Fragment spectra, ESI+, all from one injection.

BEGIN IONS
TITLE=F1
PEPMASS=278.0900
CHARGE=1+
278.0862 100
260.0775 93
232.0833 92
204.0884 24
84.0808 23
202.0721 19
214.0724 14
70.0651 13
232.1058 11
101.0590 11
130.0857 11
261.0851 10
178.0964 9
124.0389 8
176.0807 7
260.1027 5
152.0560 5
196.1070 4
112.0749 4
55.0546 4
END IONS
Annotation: Fragments with one fitting formula: 84.0808 C5H10N+, 70.0651 C4H8N+. RT 28 s.

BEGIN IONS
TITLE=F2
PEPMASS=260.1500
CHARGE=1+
130.0863 100 C6H12NO2+
84.0809 67 C5H10N+
260.1502 48 C12H22NO5+ (precursor)
112.0759 36 C6H10NO+
214.1441 30 C11H20NO3+ (loss of CH2O2)
86.0965 26 C5H12N+
178.1227 26 C11H16NO+ (loss of CH6O4)
101.0598 18 C5H9O2+
144.1021 15 C7H14NO2+
160.0867 14
129.1023 14
145.0732 12
55.0548 12 C4H7+
70.0656 11 C4H8N+
242.1399 11
81.0338 10 C5H5O+
196.1335 9 C11H18NO2+ (loss of CH2O2 + H2O)
100.0757 9 C5H10NO+
132.0770 9
146.0922 8
178.0862 5 C10H12NO2+ (loss of C2H10O3)
147.1128 5
116.0707 5 C5H10NO2+
124.0755 4 C7H10NO+
114.0915 4 C6H12NO+
END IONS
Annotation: Ion formula probably C12H22NO5+. RT 28 s.

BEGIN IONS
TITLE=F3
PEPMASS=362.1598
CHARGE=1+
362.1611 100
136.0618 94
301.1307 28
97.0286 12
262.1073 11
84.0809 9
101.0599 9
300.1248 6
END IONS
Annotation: Fragments with one fitting formula: 136.0618 C5H6N5+, 101.0599 C5H9O2+, 97.0286 C5H5O2+, 84.0809 C5H10N+. RT 29 s.

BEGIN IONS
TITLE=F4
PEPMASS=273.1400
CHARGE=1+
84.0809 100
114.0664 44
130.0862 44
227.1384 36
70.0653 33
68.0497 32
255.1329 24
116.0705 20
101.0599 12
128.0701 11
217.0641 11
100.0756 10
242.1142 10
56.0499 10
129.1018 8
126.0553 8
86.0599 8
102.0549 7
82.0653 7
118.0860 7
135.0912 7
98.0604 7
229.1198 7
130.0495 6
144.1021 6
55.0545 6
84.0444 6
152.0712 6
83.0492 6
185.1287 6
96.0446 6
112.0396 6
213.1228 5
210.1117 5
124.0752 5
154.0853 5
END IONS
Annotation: Fragments with one fitting formula: 152.0712 C8H10NO2+, 144.1021 C7H14NO2+, 135.0912 C8H11N2+, 126.0553 C6H8NO2+, 118.0860 C5H12NO2+, 116.0705 C5H10NO2+, 114.0664 C4H8N3O+, 112.0396 C5H6NO2+, 100.0756 C5H10NO+, 98.0604 C5H8NO+, 96.0446 C5H6NO+, 86.0599 C4H8NO+, 84.0809 C5H10N+, 84.0444 C4H6NO+, 82.0653 C5H8N+, 70.0653 C4H8N+, 68.0497 C4H6N+, 56.0499 C3H6N+, 55.0545 C4H7+. RT 29 s.

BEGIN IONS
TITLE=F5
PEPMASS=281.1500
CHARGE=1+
281.1497 100 C14H21N2O4+ (precursor)
87.0441 35 C4H7O2+
84.0809 24 C5H10N+
70.0655 19 C4H8N+
195.1126 18 C10H15N2O2+ (loss of C4H6O2)
177.1016 13 C10H13N2O+
101.0596 12 C5H9O2+
149.1075 10 C9H13N2+
181.0973 9 C9H13N2O2+
120.0809 9 C8H10N+
263.1385 8 C14H19N2O3+ (loss of H2O)
55.0547 8 C4H7+
182.1176 7 C10H16NO2+ (loss of C4H5NO2)
163.0865 6 C9H11N2O+
182.0802 4 C9H12NO3+ (loss of C5H9NO)
164.0708 3 C9H10NO2+
136.0755 3 C8H10NO+
114.0663 3
176.0703 3 C10H10NO2+
123.0789 3
237.0861 3 C11H13N2O4+ (loss of C3H8)
264.0879 3
213.1232 3 C10H17N2O3+ (loss of C4H4O)
130.0862 2 C6H12NO2+
95.0604 2 C5H7N2+
166.0499 2 C8H8NO3+
85.0841 2
116.0703 2 C5H10NO2+
156.0773 2
146.0602 2 C9H8NO+
263.1016 2
72.0812 2 C4H10N+
110.0713 2
222.0761 2 C11H12NO4+ (loss of C3H9N)
91.9112 2
235.1084 2 C12H15N2O3+ (loss of C2H6O)
END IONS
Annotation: Ion formula probably C14H21N2O4+. A better scan would help confirm this. RT 30 s.
Ranked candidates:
C[N+](C)(C)CC(=O)NC(Cc1ccc(O)cc1)C(=O)O as [M]+ (30%)
Val-Tyr, CC(C)C(N)C(=O)NC(Cc1ccc(O)cc1)C(=O)O as [M+H]+ (8%)
something else (62%)

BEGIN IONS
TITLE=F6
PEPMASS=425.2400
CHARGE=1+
425.2405 100 C20H33N4O6+ (precursor)
84.0809 21 C5H10N+
362.2071 15 C19H28N3O4+ (loss of CH5NO2)
380.2194 11 C19H30N3O5+ (loss of CH3NO)
191.1178 9 C11H15N2O+
184.0731 4 C9H12O4+•
130.0868 4 C6H12NO2+
318.2170 4 C18H28N3O2+
156.0779 3
72.0810 3 C4H10N+
86.0966 3 C5H12N+
70.0654 3 C4H8N+
336.2295 3 C18H30N3O3+ (loss of C2H3NO3)
320.1950 3
121.0643 3 C8H9O+
138.0556 2 C7H8NO2+
383.2258 2
136.0758 2 C8H10NO+
192.9074 2
381.1619 2
228.2123 2
92.0294 2
200.0706 2 C12H10NO2+
126.0546 2 C6H8NO2+
96.8738 2
END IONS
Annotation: Ion formula probably C20H33N4O6+. Class: Carboxylic acids and derivatives. RT 30 s.

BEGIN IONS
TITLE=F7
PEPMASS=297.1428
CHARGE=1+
297.1451 100 C14H21N2O5+ (precursor)
197.0898 24
84.0810 20 C5H10N+
152.0688 14
151.0844 10
211.1083 10 C10H15N2O3+ (loss of C4H6O2)
87.0441 9 C4H7O2+
192.1024 8 C11H14NO2+
70.0654 8 C4H8N+
110.0715 6
130.0861 6 C6H12NO2+
101.0599 6 C5H9O2+
136.0619 6
88.0758 3 C4H10NO+
136.0759 3 C8H10NO+
279.1335 3 C14H19N2O4+ (loss of H2O)
178.0862 3 C10H12NO2+
72.0812 3 C4H10N+
182.0808 3 C9H12NO3+
251.1408 3
156.0771 3
82.0652 2 C5H8N+
280.1171 2 C14H18NO5+ (loss of NH3)
116.0708 2 C5H10NO2+
168.0649 2 C8H10NO3+
95.0606 2 C5H7N2+
122.0713 2
166.0868 2 C9H12NO2+
197.1278 2 C10H17N2O2+
146.0603 2 C9H8NO+
114.0664 2
181.0972 2 C9H13N2O2+
125.0706 2 C6H9N2O+
55.0548 2 C4H7+
150.0931 1
233.1295 1
END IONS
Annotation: Ion formula probably C14H21N2O5+. A better scan would help confirm this. RT 30 s.

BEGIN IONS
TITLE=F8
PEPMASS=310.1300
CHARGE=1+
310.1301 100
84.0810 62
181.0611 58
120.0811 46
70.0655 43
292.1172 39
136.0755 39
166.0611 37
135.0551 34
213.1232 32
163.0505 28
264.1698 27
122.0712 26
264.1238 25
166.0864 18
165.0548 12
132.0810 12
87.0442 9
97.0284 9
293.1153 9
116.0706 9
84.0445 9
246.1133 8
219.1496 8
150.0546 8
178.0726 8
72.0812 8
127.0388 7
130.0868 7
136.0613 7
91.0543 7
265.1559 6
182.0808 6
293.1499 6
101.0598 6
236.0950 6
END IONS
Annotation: Neutral losses: CH2O2 to 264.1238, CH2O2 + H2O to 246.1133. Fragments with one fitting formula: 136.0755 C8H10NO+, 132.0810 C9H10N+, 130.0868 C6H12NO2+, 127.0388 C6H7O3+, 122.0712 C6H8N3+, 120.0811 C8H10N+, 116.0706 C5H10NO2+, 101.0598 C5H9O2+, 97.0284 C5H5O2+, 91.0543 C7H7+, 87.0442 C4H7O2+, 84.0810 C5H10N+, 84.0445 C4H6NO+, 72.0812 C4H10N+, 70.0655 C4H8N+. RT 31 s.

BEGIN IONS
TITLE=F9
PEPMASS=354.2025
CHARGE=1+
354.2032 100 C17H28N3O5+ (precursor)
291.1699 52 C16H23N2O3+ (loss of CH5NO2)
309.1803 11 C16H25N2O4+ (loss of CH3NO)
84.0811 8 C5H10N+
191.1177 6 C11H15N2O+
225.1229 5 C11H17N2O3+
101.0598 5 C5H9O2+
130.0864 5 C6H12NO2+
70.0655 3 C4H8N+
292.1729 3
125.0711 3 C6H9N2O+
310.2131 3 C16H28N3O3+ (loss of CO2)
END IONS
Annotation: Ion formula probably C17H28N3O5+. RT 31 s.

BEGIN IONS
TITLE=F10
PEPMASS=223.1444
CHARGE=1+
223.1441 100 C12H19N2O2+ (precursor)
123.0917 58 C7H11N2+
101.0597 47 C5H9O2+
87.0441 33 C4H7O2+
137.1073 29 C8H13N2+ (loss of C4H6O2)
55.0547 25 C4H7+
83.0493 13 C5H7O+
178.0856 10 C10H12NO2+ (loss of C2H7N)
205.0972 7
123.0550 6 C6H7N2O+
132.0804 5 C9H10N+ (loss of C3H9NO2)
84.0807 5 C5H10N+
59.0496 4 C3H7O+
178.0492 2
END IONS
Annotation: Ion formula probably C12H19N2O2+. A better scan would help confirm this. RT 31 s.

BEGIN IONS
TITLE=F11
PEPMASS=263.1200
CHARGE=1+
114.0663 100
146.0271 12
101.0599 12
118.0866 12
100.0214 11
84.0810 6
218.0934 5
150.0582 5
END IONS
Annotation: Fragments with one fitting formula: 118.0866 C5H12NO2+, 84.0810 C5H10N+. RT 31 s.

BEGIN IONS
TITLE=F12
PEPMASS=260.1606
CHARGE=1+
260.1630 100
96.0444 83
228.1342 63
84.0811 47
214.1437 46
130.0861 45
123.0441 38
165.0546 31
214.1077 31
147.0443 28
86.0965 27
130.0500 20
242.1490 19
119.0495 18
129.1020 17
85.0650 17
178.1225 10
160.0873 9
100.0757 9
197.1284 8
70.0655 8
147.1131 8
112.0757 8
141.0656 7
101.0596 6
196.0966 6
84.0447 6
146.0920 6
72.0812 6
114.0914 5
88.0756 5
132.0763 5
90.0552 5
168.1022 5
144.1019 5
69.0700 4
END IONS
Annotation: Neutral losses: CH4O to 228.1342. Ranked ion formulas (unconfirmed): C11H22N3O4+ 0.79. If right, neutral C11H21N3O4, [M+H]+. If C11H22N3O4+: fragments: 242.1490 C11H20N3O3+, 228.1342 C10H18N3O3+, 214.1077 C10H16NO4+, 197.1284 C10H17N2O2+, 196.0966 C10H14NO3+, 168.1022 C9H14NO2+, 160.0873 C9H10N3+, 147.1131 C6H15N2O2+, 146.0920 C5H12N3O2+, 144.1019 C7H14NO2+, 141.0656 C6H9N2O2+, 132.0763 C4H10N3O2+, 130.0861 C6H12NO2+, 130.0500 C5H8NO3+, 129.1020 C6H13N2O+, 123.0441 C7H7O2+, 119.0495 C8H7O+, 114.0914 C6H12NO+, 112.0757 C6H10NO+, 101.0596 C5H9O2+, 100.0757 C5H10NO+, 96.0444 C5H6NO+, 90.0552 C3H8NO2+, 88.0756 C4H10NO+, 86.0965 C5H12N+, 85.0650 C5H9O+, 84.0811 C5H10N+, 84.0447 C4H6NO+, 72.0812 C4H10N+, 70.0655 C4H8N+, 69.0700 C5H9+. RT 32 s.

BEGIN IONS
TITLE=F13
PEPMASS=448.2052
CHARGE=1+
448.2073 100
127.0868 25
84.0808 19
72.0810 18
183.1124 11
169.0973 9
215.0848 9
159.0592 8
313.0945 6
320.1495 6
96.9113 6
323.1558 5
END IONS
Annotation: Fragments with one fitting formula: 169.0973 C8H13N2O2+, 127.0868 C6H11N2O+, 84.0808 C5H10N+, 72.0810 C4H10N+. RT 33 s.

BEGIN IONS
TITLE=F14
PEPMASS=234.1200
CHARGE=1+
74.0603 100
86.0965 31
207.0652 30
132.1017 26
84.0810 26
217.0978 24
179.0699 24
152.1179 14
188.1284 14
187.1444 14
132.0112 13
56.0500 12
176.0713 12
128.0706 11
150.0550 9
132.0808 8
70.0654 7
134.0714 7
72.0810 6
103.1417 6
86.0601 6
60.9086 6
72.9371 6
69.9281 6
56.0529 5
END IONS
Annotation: Fragments with one fitting formula: 152.1179 C8H14N3+, 132.1017 C6H14NO2+, 128.0706 C6H10NO2+, 86.0965 C5H12N+, 86.0601 C4H8NO+, 84.0810 C5H10N+, 74.0603 C3H8NO+, 72.0810 C4H10N+, 70.0654 C4H8N+, 56.0500 C3H6N+. RT 33 s.

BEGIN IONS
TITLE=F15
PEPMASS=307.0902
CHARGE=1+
307.0903 100 C12H16N2NaO6+ (precursor)
84.0809 54 C5H10N+
70.0655 15 C4H8N+
247.0697 13 C10H12N2NaO4+ (loss of C2H4O2)
164.0823 13 C10H12O2+•
289.1159 10
130.0859 9 C6H12NO2+
144.0479 7
87.0440 7 C4H7O2+
72.0815 7 C4H10N+
261.1255 7
122.0710 7
62.9584 7
289.0840 6
261.1696 6
116.0705 6 C5H10NO2+
261.0862 6
113.0991 6
92.9058 5
66.0612 5
END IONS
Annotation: Ion formula probably C12H16N2NaO6+. A better scan would help confirm this. RT 34 s.

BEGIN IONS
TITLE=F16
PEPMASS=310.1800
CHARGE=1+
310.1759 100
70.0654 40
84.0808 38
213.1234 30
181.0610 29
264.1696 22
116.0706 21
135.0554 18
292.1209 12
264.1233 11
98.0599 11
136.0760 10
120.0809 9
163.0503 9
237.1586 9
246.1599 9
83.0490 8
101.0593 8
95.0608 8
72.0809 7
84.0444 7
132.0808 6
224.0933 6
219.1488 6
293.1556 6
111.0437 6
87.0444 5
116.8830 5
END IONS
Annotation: Fragments with one fitting formula: 136.0760 C8H10NO+, 132.0808 C9H10N+, 120.0809 C8H10N+, 116.0706 C5H10NO2+, 111.0437 C6H7O2+, 101.0593 C5H9O2+, 98.0599 C5H8NO+, 95.0608 C5H7N2+, 87.0444 C4H7O2+, 84.0808 C5H10N+, 84.0444 C4H6NO+, 83.0490 C5H7O+, 72.0809 C4H10N+, 70.0654 C4H8N+. Ranked ion formulas (unconfirmed): C12H28N3O4S+ 0.16. RT 34 s.

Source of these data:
Source: Mus musculus
Acquired on: Q Exactive
Setting: normal light:dark cycle
Strain: C57BL/6N
Treatment: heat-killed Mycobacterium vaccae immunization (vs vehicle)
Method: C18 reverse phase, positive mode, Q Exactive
Social defeat: SHC
Time: day 48
Latitude and longitude as deposited: 40.10 N, 107.25 W
Material: feces
Project: ONR Primary - Stool
